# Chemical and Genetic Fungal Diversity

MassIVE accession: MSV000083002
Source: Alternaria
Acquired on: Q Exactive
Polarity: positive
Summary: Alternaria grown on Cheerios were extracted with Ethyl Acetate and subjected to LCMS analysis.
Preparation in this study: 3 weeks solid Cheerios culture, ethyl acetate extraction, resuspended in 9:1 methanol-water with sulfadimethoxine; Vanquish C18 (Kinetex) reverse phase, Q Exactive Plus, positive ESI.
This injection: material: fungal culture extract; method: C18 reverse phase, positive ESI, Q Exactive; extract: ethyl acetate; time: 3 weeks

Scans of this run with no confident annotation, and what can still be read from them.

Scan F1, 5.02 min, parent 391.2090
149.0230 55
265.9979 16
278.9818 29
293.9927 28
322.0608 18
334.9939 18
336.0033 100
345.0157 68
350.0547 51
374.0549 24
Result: Likely metal adduct ion. Confidence 0.53.

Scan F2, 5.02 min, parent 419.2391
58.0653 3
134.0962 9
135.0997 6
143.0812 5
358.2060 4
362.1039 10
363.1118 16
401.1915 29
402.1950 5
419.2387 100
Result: The ion is C22H36NaO6+. A better scan would help confirm this.

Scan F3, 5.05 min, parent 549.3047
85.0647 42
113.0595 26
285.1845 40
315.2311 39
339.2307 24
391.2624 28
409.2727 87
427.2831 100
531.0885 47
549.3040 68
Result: Fragments with one fitting formula: 113.0595 C6H9O2+, 85.0647 C5H9O+.

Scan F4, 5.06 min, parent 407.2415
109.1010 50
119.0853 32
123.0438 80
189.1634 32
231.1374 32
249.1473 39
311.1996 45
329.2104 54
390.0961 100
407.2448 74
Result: Fragments with one fitting formula: 123.0438 C7H7O2+, 119.0853 C9H11+, 109.1010 C8H13+.

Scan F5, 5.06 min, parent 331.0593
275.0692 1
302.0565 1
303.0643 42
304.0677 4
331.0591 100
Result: Tentative composition C20H11O5+. Confidence 0.78.
Peaks:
331.0591 = C20H11O5+ precursor
303.0643 = C19H11O4+ (CO lost)
Possible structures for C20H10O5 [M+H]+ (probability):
0.25 O=C1C(O)=c2c(c3ccc(=O)c4c(O)ccc2c4-3)-c2cccc(O)c21
0.75 not listed

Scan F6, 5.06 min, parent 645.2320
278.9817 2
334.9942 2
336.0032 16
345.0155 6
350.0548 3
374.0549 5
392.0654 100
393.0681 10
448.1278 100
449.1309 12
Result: Tentative composition C33H39O13+. What was isolated is the M+2 isotope of that ion.

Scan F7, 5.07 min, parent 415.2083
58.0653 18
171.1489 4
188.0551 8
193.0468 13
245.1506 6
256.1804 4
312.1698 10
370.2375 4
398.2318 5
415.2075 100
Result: C22H32NaO6+; most likely C22H32O6 as [M+Na]+. No structure assigned.

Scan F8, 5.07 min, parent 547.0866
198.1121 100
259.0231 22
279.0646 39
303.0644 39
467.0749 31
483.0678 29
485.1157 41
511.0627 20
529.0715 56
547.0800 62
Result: Not annotated.
